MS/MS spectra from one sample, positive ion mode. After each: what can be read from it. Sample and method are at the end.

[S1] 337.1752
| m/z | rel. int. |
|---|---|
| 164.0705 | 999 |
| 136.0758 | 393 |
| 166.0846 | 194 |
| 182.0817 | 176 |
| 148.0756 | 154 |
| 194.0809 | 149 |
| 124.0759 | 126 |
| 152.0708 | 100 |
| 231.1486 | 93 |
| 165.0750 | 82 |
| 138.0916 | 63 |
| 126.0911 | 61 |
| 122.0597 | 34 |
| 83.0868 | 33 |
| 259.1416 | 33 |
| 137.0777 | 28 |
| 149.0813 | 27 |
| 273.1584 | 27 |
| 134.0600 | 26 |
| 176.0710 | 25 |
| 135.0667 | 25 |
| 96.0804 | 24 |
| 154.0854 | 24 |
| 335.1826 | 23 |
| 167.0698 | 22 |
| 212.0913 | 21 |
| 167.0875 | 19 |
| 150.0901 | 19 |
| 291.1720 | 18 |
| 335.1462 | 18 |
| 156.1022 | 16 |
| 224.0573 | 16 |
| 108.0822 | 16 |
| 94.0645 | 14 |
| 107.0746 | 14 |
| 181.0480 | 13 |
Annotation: Ion formula probably C17H25N2O5+. (p = 0.54). tR 4.1 min.
Peaks:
124.0759 C7H10NO+
126.0911 C7H12NO+
136.0758 C8H10NO+
138.0916 C8H12NO+
148.0756 C9H10NO+
152.0708 C8H10NO2+
164.0705 C9H10NO2+
182.0817 C9H12NO3+
194.0809 C10H12NO3+
231.1486 C14H19N2O+

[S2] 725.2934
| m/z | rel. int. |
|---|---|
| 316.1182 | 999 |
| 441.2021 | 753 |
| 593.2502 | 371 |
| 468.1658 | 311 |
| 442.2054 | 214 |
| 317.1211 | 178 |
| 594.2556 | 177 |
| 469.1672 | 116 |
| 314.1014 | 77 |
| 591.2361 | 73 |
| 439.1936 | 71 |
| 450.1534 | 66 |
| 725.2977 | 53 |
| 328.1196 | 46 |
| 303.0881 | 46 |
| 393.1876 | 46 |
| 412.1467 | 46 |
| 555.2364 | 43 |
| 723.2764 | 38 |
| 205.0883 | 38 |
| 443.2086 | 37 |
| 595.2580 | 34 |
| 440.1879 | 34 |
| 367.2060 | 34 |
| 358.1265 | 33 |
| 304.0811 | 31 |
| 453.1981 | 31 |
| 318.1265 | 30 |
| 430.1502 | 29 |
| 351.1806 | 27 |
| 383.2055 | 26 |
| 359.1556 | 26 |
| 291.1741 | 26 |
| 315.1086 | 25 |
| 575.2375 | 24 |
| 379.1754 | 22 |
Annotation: Ion formula probably C37H45N2O13+. (p = 0.65). tR 4.1 min.
Peaks:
303.0881 C16H15O6+
314.1014 C17H16NO5+
316.1182 C17H18NO5+
328.1196 C18H18NO5+
412.1467 C15H26NO12+
450.1534 C25H24NO7+
468.1658 C25H26NO8+
591.2361 C32H35N2O9+
593.2502 C32H37N2O9+
725.2977 C37H45N2O13+ (precursor)

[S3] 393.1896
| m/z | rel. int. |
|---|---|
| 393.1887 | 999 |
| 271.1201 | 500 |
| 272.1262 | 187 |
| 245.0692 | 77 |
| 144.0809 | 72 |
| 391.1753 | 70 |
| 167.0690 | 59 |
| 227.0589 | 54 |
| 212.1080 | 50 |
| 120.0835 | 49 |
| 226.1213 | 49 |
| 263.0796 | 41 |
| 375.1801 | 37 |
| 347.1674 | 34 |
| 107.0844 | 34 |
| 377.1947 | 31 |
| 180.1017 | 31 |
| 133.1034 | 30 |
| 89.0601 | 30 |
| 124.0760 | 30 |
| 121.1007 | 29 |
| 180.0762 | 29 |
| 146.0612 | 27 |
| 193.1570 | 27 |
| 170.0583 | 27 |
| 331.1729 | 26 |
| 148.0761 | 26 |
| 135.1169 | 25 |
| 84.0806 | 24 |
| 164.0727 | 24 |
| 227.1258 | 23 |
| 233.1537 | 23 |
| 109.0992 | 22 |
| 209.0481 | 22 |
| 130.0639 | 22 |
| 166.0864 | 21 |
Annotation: By mass alone: 89.0601 C4H9O2+. Formula candidates: C16H29N2O9+, score 0.48. tR 4.1 min.

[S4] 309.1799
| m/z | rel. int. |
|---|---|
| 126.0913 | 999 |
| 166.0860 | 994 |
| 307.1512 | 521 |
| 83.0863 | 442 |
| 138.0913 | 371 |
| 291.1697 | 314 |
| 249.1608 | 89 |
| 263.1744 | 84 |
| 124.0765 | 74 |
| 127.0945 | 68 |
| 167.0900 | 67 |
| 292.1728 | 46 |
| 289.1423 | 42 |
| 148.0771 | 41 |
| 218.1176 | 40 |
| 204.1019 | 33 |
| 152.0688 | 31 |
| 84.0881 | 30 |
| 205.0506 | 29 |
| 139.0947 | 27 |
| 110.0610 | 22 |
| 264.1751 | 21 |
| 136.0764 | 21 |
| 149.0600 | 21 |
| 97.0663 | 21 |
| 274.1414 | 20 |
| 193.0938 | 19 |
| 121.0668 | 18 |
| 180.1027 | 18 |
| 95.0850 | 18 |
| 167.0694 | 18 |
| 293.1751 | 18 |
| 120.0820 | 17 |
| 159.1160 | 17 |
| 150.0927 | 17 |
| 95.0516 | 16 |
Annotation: Ion formula probably C16H25N2O4+. A better scan would help confirm this. (p = 0.81). tR 4.2 min.
Peaks:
83.0863 C6H11+
124.0765 C7H10NO+
126.0913 C7H12NO+
138.0913 C8H12NO+
148.0771 C9H10NO+
166.0860 C9H12NO2+
218.1176 C13H16NO2+ (C3H9NO2 lost)
249.1608 C14H21N2O2+ (C2H4O2 lost)
263.1744 C15H23N2O2+ (CH2O2 lost)
291.1697 C16H23N2O3+ (H2O lost)

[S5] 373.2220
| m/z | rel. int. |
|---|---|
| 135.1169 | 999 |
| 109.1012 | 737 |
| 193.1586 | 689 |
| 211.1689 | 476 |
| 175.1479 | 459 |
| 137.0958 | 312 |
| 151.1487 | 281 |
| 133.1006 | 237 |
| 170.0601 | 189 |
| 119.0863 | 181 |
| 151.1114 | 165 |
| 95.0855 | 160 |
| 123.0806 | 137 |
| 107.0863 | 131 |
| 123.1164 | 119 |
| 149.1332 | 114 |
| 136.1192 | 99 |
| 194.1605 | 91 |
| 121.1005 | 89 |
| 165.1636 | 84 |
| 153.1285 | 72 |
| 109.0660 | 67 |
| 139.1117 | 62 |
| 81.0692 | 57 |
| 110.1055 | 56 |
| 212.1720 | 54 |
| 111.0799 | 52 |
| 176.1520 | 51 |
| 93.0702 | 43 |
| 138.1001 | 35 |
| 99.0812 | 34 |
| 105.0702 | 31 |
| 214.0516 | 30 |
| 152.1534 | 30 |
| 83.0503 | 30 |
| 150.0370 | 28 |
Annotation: C19H33O7+; most likely C19H32O7 as [M+H]+. No structure assigned. Class: Fatty Acyls. (p = 0.97). tR 4.2 min.
Ranked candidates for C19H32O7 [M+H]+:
CC1=CC(=O)CC(C)(C)C1CCC(C)OC1OC(CO)C(O)C(O)C1O, p=0.12
something else, p=0.88
Peaks:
81.0692 C6H9+
93.0702 C7H9+
95.0855 C7H11+
107.0863 C8H11+
109.0660 C7H9O+
109.1012 C8H13+
111.0799 C7H11O+
119.0863 C9H11+
121.1005 C9H13+
123.0806 C8H11O+
123.1164 C9H15+
133.1006 C10H13+
135.1169 C10H15+
137.0958 C9H13O+
139.1117 C9H15O+
149.1332 C11H17+
151.1114 C10H15O+
151.1487 C11H19+
153.1285 C10H17O+
165.1636 C12H21+
175.1479 C13H19+
193.1586 C13H21O+
211.1689 C13H23O2+

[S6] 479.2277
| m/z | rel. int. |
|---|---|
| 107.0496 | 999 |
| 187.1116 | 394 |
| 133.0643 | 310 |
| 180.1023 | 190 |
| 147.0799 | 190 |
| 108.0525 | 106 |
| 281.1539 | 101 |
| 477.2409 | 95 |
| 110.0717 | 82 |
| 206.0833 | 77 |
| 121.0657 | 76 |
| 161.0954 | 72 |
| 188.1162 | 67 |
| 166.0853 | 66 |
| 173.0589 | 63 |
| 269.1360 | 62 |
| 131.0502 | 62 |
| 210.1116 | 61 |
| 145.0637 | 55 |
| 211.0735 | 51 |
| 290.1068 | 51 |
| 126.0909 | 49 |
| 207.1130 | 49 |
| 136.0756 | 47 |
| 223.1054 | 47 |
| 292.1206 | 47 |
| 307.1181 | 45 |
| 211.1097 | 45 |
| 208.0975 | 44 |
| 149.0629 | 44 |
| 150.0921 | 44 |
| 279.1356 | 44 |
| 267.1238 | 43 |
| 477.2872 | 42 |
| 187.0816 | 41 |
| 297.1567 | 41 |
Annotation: [M+H]+ of C25H34O9; a weak lead is OCC1OC(OC(CCc2ccc(O)cc2)CC(O)CCc2ccc(O)cc2)C(O)C(O)C1O or something close to it. (p = 0.56). tR 4.2 min.
Ranked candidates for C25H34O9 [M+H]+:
OCC1OC(OC(CCc2ccc(O)cc2)CC(O)CCc2ccc(O)cc2)C(O)C(O)C1O, p=0.56
OCC1OC(OC(CCCCc2ccc(O)c(O)c2)CCc2ccc(O)cc2)C(O)C(O)C1O, p=0.05
something else, p=0.39
Peaks:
107.0496 C7H7O+
121.0657 C8H9O+
131.0502 C9H7O+
133.0643 C9H9O+
145.0637 C10H9O+
147.0799 C10H11O+
161.0954 C11H13O+
173.0589 C11H9O2+
187.1116 C13H15O+
211.0735 C14H11O2+
267.1238 C14H19O5+
269.1360 C14H21O5+
281.1539 C19H21O2+
297.1567 C12H25O8+
307.1181 C16H19O6+

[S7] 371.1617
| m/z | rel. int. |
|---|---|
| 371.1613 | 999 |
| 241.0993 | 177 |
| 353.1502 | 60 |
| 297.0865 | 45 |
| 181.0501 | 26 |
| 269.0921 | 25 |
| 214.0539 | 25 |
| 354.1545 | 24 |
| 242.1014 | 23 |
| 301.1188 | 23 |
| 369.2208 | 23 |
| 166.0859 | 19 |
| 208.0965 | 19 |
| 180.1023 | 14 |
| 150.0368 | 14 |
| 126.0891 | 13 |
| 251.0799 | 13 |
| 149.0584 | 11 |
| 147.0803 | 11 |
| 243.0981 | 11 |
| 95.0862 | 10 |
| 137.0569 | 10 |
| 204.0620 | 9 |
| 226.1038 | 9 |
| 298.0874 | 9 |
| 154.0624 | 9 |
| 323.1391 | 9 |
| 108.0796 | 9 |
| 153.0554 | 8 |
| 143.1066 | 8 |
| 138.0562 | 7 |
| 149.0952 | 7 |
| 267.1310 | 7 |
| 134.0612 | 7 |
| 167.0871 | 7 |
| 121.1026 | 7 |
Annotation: Ion formula probably C20H23N2O5+. (p = 0.52). tR 4.3 min.
Peaks:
95.0862 C7H11+
108.0796 C7H10N+
137.0569 C3H9N2O4+
138.0562 C7H8NO2+
143.1066 C8H15O2+
147.0803 C10H11O+
149.0584 C9H9O2+
153.0554 C8H9O3+
166.0859 C9H12NO2+
180.1023 C10H14NO2+
181.0501 C9H9O4+
208.0965 C11H14NO3+
243.0981 C10H15N2O5+
269.0921 C15H13N2O3+
297.0865 C16H13N2O4+ (C4H10O lost)
301.1188 C16H17N2O4+ (C4H6O lost)
323.1391 C19H19N2O3+ (CH4O2 lost)
353.1502 C20H21N2O4+ (H2O lost)
371.1613 C20H23N2O5+ (precursor)

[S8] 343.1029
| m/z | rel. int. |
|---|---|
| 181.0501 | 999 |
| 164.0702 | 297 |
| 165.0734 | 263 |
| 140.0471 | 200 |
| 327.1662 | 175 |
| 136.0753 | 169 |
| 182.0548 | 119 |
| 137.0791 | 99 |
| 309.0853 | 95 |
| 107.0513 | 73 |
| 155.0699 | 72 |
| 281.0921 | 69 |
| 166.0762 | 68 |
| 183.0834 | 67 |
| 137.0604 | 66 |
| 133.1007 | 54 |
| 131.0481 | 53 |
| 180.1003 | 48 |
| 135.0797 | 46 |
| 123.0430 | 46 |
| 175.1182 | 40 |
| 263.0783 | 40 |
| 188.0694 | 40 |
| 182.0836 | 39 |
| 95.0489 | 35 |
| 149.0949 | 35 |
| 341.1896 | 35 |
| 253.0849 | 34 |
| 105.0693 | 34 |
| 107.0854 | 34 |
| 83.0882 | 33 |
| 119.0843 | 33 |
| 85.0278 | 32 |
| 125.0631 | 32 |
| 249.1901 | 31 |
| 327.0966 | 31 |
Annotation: C15H19O9+; most likely C15H18O9 as [M+H]+. No structure assigned. A better scan would help confirm this. (p = 0.72). tR 4.3 min.
Peaks:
107.0513 C7H7O+
123.0430 C7H7O2+
131.0481 C9H7O+
133.1007 C10H13+
135.0797 C9H11O+
137.0604 C8H9O2+
155.0699 C8H11O3+
181.0501 C9H9O4+
263.0783 C10H15O8+ (C5H4O lost)

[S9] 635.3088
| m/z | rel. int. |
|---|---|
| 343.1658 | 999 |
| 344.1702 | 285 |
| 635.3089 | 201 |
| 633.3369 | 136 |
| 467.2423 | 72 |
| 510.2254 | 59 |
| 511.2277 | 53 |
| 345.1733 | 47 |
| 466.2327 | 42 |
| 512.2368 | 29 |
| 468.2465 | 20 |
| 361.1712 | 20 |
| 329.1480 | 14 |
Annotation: Ion formula probably C34H43N4O8+. A better scan would help confirm this. (p = 0.67). tR 4.3 min.
Peaks:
466.2327 C26H32N3O5+
511.2277 C31H31N2O5+
635.3089 C34H43N4O8+ (precursor)

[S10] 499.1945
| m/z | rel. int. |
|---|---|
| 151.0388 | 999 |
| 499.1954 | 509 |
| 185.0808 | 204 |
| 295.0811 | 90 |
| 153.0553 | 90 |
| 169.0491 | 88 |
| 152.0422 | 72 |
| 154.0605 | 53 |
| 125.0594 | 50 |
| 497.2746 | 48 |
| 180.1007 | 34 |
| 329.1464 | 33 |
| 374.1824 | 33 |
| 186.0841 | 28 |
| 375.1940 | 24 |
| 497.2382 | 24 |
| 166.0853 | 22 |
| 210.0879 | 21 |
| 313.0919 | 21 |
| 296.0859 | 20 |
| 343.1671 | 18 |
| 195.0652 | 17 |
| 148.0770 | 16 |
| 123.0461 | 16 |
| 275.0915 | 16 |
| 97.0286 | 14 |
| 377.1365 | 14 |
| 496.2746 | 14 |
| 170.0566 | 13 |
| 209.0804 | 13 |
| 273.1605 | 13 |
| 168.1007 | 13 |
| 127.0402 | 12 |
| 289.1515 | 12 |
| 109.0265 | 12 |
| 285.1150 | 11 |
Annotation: C25H32NaO9+; most likely C25H32O9 as [M+Na]+. No structure assigned. Another ion of the same compound would help confirm this. (p = 0.89). tR 4.4 min.
Peaks:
153.0553 C8H9O3+
499.1954 C25H32NaO9+ (precursor)

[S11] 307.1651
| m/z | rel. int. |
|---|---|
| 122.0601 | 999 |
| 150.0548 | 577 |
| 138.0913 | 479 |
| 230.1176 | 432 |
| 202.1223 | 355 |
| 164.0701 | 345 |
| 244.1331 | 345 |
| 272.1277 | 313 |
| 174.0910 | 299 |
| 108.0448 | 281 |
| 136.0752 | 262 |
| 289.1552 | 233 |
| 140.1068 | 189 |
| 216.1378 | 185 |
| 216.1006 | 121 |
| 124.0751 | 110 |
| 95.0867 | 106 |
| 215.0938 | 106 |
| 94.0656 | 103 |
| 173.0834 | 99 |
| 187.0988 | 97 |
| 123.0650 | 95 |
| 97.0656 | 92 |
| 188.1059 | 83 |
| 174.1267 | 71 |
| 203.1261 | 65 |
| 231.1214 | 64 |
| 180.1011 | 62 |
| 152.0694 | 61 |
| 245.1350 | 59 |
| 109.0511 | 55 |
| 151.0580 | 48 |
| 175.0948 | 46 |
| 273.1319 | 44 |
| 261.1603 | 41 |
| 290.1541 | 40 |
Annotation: C16H23N2O4+; most likely C16H22N2O4 as [M+H]+. No structure assigned. (p = 0.90). tR 4.4 min.
Peaks:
94.0656 C6H8N+
95.0867 C7H11+
97.0656 C6H9O+
108.0448 C6H6NO+
109.0511 C3H9O4+
122.0601 C7H8NO+
124.0751 C7H10NO+
136.0752 C8H10NO+
138.0913 C8H12NO+
140.1068 C8H14NO+
150.0548 C8H8NO2+
152.0694 C8H10NO2+
164.0701 C9H10NO2+
174.0910 C11H12NO+
174.1267 C12H16N+
180.1011 C10H14NO2+
187.0988 C9H15O4+
188.1059 C12H14NO+
202.1223 C13H16NO+
216.1006 C13H14NO2+ (C3H9NO2 lost)
216.1378 C14H18NO+ (C2H5NO3 lost)
230.1176 C14H16NO2+ (C2H7NO2 lost)
244.1331 C15H18NO2+ (CH5NO2 lost)
261.1603 C15H21N2O2+ (CH2O2 lost)
272.1277 C16H18NO3+ (H2O + NH3 lost)
289.1552 C16H21N2O3+ (H2O lost)

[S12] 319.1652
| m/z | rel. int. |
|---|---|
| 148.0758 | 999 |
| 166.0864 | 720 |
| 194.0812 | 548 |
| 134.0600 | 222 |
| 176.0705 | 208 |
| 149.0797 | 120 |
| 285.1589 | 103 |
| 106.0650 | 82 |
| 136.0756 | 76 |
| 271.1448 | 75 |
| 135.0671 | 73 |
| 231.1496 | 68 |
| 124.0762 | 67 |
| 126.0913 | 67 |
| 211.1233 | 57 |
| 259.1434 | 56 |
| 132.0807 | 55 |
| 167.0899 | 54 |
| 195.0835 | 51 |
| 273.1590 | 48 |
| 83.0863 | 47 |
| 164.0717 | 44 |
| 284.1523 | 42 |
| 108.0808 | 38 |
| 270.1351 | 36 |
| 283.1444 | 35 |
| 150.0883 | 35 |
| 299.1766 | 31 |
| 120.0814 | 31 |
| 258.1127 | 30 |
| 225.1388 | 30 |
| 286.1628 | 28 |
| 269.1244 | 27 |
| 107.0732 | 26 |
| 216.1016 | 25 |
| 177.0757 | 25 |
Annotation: C17H23N2O4+; most likely C17H22N2O4 as [M+H]+. No structure assigned. (p = 0.86). tR 4.4 min.
Peaks:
83.0863 C6H11+
106.0650 C7H8N+
124.0762 C7H10NO+
126.0913 C7H12NO+
132.0807 C9H10N+
134.0600 C8H8NO+
135.0671 C5H11O4+
136.0756 C8H10NO+
148.0758 C9H10NO+
164.0717 C9H10NO2+
166.0864 C9H12NO2+
176.0705 C10H10NO2+
194.0812 C10H12NO3+
211.1233 C14H15N2+
231.1496 C14H19N2O+ (C3H4O3 lost)
259.1434 C15H19N2O2+ (C2H4O2 lost)
271.1448 C16H19N2O2+ (CH4O2 lost)
273.1590 C16H21N2O2+ (CH2O2 lost)

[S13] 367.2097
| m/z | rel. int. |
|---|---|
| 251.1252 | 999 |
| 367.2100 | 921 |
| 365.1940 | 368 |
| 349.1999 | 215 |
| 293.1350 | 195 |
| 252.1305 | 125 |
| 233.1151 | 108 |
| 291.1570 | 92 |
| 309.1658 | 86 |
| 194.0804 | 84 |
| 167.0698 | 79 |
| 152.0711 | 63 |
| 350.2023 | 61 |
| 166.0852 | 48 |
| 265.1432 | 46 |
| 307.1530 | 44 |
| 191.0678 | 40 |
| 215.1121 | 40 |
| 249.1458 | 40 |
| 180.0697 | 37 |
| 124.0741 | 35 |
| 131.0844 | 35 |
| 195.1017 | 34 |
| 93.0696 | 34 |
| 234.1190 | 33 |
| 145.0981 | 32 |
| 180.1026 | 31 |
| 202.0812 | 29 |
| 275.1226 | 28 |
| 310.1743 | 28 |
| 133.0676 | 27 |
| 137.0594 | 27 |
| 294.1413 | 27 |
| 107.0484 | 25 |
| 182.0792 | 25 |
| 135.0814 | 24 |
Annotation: Ion formula probably C18H32NaO6+. (p = 0.51). tR 4.4 min.
Peaks:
233.1151 C12H18NaO3+
251.1252 C12H20NaO4+
293.1350 C14H22NaO5+ (C4H10O lost)
307.1530 C15H24NaO5+ (C3H8O lost)
309.1658 C15H26NaO5+ (C3H6O lost)
349.1999 C18H30NaO5+ (H2O lost)
367.2100 C18H32NaO6+ (precursor)

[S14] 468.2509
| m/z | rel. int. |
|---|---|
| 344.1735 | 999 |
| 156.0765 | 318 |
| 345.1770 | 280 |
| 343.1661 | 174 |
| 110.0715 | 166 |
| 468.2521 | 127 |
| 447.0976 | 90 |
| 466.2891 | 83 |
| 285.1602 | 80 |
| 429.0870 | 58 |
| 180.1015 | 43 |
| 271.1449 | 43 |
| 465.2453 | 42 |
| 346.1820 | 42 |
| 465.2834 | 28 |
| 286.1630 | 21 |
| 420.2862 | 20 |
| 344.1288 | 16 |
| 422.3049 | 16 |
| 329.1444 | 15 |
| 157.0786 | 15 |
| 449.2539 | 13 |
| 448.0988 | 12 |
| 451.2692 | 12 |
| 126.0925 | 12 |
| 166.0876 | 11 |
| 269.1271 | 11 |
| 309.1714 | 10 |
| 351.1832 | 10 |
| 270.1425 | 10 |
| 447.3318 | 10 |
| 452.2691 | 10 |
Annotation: Formula candidates: C26H34N3O5+, score 0.22. tR 4.4 min.

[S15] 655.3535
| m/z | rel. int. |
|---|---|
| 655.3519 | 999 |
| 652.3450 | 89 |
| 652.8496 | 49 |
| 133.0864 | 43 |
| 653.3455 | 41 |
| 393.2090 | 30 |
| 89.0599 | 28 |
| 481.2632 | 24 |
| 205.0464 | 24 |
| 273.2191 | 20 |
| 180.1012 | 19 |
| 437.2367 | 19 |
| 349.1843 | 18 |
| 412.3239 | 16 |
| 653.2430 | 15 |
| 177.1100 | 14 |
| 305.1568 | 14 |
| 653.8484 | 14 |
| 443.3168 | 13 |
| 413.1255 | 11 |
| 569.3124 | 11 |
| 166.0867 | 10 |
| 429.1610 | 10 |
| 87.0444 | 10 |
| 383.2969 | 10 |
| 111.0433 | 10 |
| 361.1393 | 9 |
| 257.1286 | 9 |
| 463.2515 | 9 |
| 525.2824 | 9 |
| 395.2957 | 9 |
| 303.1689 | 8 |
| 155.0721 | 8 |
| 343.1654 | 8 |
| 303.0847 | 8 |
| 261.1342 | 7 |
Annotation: By mass alone: 89.0599 C4H9O2+, 87.0444 C4H7O2+. Commonly read as 89.0599 (polyethylene glycol unit), though other structures fit. tR 4.4 min.

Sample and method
Species: Homo sapiens
Acquired on: maXis
Study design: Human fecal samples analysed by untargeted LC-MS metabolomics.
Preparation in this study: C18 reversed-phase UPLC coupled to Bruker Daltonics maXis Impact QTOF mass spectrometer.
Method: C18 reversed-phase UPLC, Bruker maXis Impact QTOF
Material: feces
Study: ONR - Human- QTOF
Keywords: human, fecal
